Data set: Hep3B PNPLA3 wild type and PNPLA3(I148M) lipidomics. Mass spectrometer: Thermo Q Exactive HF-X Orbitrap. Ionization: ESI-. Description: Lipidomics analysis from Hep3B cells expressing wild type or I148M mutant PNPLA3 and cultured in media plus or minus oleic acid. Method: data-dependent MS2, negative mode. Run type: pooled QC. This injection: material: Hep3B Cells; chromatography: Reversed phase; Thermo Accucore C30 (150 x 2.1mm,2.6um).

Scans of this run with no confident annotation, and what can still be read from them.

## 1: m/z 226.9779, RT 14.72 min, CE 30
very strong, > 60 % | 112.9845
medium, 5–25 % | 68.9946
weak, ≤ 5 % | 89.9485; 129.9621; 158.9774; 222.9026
Best ion formula, uncertain: C4HF6O4-. A better scan would help confirm this.
Peaks: 112.9845: C2F3O2-

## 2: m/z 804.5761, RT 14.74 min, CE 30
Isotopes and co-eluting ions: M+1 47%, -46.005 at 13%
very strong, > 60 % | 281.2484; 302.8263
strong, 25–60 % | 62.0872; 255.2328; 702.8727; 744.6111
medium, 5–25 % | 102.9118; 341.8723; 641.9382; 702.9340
The ion is C43H83NO10P-. Much of the strong signal is not assigned to this ion.

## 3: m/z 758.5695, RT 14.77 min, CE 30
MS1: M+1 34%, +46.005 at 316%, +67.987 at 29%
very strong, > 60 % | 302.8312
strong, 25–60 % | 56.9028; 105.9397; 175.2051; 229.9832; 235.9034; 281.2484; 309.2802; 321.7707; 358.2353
Best ion formula, uncertain: C42H81NO8P-. Much of the strong signal is not assigned to this ion.

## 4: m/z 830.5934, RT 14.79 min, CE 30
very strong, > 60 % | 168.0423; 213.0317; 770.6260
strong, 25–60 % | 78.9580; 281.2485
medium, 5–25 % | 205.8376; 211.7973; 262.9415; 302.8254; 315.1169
Best ion formula, uncertain: C45H85NO10P-. A better scan would help confirm this. The spectrum may be mixed.
Peaks: 281.2485: C18H33O2- | 213.0317: C9H10O4P- | 168.0423: C4H11NO4P- | 78.9580: O3P-

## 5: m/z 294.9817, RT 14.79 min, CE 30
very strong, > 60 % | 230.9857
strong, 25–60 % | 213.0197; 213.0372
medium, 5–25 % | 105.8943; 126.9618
Reads as inorganic or metal-containing ion.

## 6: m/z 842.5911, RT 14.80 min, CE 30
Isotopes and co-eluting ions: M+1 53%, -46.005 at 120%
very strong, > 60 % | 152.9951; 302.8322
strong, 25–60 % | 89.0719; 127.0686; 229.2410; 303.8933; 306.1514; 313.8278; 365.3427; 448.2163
Best ion formula, uncertain: C46H85NO10P-.

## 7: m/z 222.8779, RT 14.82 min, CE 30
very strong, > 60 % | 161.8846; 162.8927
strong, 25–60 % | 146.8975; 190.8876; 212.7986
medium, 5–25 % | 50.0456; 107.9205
Reads as inorganic or metal-containing ion.

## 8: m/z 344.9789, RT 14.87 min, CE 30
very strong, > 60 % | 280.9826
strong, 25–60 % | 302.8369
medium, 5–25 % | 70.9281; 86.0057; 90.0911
Reads as inorganic or metal-containing ion.
